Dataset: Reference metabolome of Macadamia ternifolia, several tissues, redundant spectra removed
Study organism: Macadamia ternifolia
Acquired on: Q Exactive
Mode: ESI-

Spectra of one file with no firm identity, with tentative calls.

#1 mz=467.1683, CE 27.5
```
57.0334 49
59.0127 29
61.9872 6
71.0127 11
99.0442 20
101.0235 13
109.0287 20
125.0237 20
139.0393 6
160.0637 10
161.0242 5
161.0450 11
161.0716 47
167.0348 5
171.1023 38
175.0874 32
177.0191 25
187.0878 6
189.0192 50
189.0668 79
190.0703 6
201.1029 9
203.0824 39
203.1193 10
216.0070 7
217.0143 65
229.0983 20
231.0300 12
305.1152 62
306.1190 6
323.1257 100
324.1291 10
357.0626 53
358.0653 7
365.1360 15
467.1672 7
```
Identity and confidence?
Tentative composition C21H27N2O10-.
Peaks:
m/z 467.1672 C21H27N2O10- (precursor)
m/z 365.1360 C17H21N2O7-
m/z 357.0626 C18H13O8-
m/z 323.1257 C15H19N2O6-
m/z 305.1152 C15H17N2O5-
m/z 231.0300 C12H7O5-
m/z 229.0983 C13H13N2O2-
m/z 203.1193 C12H15N2O-
m/z 203.0824 C11H11N2O2-
m/z 201.1029 C12H13N2O-
m/z 189.0668 C10H9N2O2-
m/z 187.0878 C11H11N2O-
m/z 177.0191 C9H5O4-
m/z 175.0874 C10H11N2O-
m/z 171.1023 C9H15O3-
m/z 167.0348 C8H7O4-
m/z 161.0716 C9H9N2O-
m/z 161.0450 C6H9O5-
m/z 161.0242 C9H5O3-
m/z 160.0637 C9H8N2O-•
m/z 125.0237 C6H5O3-

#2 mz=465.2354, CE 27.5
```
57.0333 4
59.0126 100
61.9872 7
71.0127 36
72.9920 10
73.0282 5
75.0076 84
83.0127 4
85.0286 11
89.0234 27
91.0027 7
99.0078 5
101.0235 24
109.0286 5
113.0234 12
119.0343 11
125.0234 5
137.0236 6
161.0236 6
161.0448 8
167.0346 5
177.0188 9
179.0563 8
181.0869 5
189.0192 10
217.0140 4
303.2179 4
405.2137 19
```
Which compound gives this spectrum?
Ranked ion formulas (unconfirmed): C22H33N4O7- (84% of fragment height). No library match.

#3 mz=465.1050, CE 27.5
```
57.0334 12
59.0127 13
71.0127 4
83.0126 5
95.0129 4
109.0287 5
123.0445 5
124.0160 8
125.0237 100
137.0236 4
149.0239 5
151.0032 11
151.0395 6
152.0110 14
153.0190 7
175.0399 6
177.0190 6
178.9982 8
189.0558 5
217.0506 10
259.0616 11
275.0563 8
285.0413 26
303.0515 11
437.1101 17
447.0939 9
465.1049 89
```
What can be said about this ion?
[M-H]- of C21H22O12; probably O=C1c2c(O)cc(O)cc2OC(c2ccc(O)c(OC3OC(CO)C(O)C(O)C3O)c2)C1O or a near isomer.
Peaks:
m/z 465.1049 C21H21O12- (precursor)
m/z 447.0939 C21H19O11- (loss of H2O)
m/z 437.1101 C20H21O11- (loss of CO)
m/z 303.0515 C15H11O7-
m/z 285.0413 C15H9O6-
m/z 275.0563 C14H11O6-
m/z 259.0616 C14H11O5-
m/z 217.0506 C12H9O4-
m/z 189.0558 C11H9O3-
m/z 177.0190 C9H5O4-
m/z 175.0399 C10H7O3-
m/z 153.0190 C7H5O4-
m/z 152.0110 C7H4O4-•
m/z 151.0395 C8H7O3-
m/z 149.0239 C8H5O3-
m/z 125.0237 C6H5O3-
m/z 123.0445 C7H7O2-

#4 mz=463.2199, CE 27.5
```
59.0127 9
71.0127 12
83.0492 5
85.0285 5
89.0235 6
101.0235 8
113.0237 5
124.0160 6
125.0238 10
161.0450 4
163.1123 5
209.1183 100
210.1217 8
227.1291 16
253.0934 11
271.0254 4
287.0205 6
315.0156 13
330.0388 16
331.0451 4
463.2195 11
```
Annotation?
Ranked ion formulas (unconfirmed): C22H31N4O7- (68% of fragment height). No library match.

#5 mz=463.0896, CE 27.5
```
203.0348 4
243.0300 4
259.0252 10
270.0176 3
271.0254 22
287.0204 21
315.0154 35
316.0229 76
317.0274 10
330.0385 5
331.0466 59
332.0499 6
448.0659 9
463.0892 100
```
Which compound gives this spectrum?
[M-H]- of C21H20O12; a weak lead is COc1cc(-c2oc3cc(O)cc(O)c3c(=O)c2OC2OCC(O)C(O)C2O)cc(O)c1O or something close to it. Class: Flavonoids.
Peaks:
m/z 463.0892 C21H19O12- (precursor)
m/z 448.0659 C20H16O12-•
m/z 331.0466 C16H11O8-
m/z 316.0229 C15H8O8-•
m/z 259.0252 C13H7O6-
m/z 243.0300 C13H7O5-
m/z 203.0348 C11H7O4-

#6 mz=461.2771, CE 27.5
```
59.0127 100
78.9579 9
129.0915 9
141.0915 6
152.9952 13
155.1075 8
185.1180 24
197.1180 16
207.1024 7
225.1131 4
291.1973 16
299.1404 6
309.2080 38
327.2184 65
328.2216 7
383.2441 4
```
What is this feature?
Ranked ion formulas (unconfirmed): C24H37N4O5- (75% of fragment height). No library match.

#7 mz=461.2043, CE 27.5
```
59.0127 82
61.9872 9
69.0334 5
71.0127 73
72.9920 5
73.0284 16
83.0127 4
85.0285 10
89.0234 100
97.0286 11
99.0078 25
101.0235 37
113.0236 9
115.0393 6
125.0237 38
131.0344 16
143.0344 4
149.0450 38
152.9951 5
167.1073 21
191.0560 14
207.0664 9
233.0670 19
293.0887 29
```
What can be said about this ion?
Ranked ion formulas (unconfirmed): C22H29N4O7- (97% of fragment height). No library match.

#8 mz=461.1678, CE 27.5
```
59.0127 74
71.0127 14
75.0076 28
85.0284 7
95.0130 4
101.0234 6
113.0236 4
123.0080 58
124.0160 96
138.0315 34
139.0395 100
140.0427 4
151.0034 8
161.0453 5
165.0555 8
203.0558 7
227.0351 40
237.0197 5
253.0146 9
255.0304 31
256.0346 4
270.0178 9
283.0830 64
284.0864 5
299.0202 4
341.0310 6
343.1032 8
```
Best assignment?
Ranked ion formulas (unconfirmed): C21H25N4O8- (95% of fragment height). The first would be C21H26N4O8 as [M-H]-. Under C21H25N4O8-: fragment formulas: 283.0830 C13H15O7-, 227.0351 C13H7O4-, 203.0558 C8H11O6-, 165.0555 C9H9O3-, 161.0453 C6H9O5-, 139.0395 C7H7O3-, 138.0315 C5H4N3O2-, 124.0160 C4H2N3O2-. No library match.

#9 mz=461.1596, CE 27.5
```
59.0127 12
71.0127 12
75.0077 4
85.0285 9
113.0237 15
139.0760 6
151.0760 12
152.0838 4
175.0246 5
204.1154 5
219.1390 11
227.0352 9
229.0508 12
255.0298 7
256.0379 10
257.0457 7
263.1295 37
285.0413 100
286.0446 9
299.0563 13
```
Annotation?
Ranked ion formulas (unconfirmed): C22H26ClN4O5- (100% of fragment height). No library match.

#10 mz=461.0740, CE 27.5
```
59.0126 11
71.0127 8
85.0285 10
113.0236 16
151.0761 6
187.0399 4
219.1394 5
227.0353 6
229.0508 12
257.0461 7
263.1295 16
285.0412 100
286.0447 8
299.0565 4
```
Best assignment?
[M-H]- of C21H18O12; probably Kaempferol 3-glucuronide, O=C(O)C1OC(Oc2c(-c3ccc(O)cc3)oc3cc(O)cc(O)c3c2=O)C(O)C(O)C1O or a near isomer.
Ranked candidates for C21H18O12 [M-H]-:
Kaempferol 3-glucuronide, O=C(O)C1OC(Oc2c(-c3ccc(O)cc3)oc3cc(O)cc(O)c3c2=O)C(O)C(O)C1O 0.44
not listed 0.56
Peaks:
m/z 299.0565 C16H11O6-
m/z 285.0412 C15H9O6-
m/z 257.0461 C14H9O5-
m/z 229.0508 C13H9O4-
m/z 227.0353 C13H7O4-
m/z 187.0399 C11H7O3-
m/z 151.0761 C9H11O2-

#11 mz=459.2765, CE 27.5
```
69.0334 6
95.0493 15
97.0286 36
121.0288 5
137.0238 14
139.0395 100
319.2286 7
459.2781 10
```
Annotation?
Ranked ion formulas (unconfirmed): C28H35N4O2- (81% of fragment height). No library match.

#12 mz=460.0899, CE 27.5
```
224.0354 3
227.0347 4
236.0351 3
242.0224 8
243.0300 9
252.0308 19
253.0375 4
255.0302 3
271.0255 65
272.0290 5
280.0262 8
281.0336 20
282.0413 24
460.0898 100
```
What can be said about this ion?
Losses from the precursor: C6H12O6 to 280.0262. Formula: undetermined. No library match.

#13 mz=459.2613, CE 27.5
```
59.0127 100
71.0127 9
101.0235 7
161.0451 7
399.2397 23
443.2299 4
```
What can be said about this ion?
Losses from the precursor: C2H4O2 to 399.2397. Ranked ion formulas (unconfirmed): C24H35N4O5- (87% of fragment height). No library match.

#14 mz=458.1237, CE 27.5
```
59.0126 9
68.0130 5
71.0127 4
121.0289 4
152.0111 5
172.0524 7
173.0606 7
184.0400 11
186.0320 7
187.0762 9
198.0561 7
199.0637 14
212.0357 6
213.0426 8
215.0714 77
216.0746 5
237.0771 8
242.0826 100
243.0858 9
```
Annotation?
Formula: undetermined. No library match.

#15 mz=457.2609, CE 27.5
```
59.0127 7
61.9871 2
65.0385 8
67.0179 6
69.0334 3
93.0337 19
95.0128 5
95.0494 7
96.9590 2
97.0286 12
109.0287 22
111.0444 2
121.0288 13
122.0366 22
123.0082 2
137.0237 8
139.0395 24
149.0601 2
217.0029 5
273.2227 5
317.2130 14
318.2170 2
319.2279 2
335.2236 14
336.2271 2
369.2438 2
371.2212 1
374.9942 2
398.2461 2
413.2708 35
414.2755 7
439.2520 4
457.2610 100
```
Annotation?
Losses from the precursor: H2O to 439.2520, CO2 to 413.2708. Ranked ion formulas (unconfirmed): C28H33N4O2- (77% of fragment height). The first would be C28H34N4O2 as [M-H]-. Under C28H33N4O2-: peaks explained: 439.2520 C28H31N4O-, 413.2708 C27H33N4-, 122.0366 C5H4N3O-. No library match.

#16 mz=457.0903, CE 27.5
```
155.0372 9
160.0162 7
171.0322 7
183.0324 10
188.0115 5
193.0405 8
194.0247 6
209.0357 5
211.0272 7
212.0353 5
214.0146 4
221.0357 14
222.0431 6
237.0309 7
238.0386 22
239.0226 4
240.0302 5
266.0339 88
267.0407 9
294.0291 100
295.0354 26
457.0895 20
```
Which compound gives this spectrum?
Formula: undetermined. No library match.
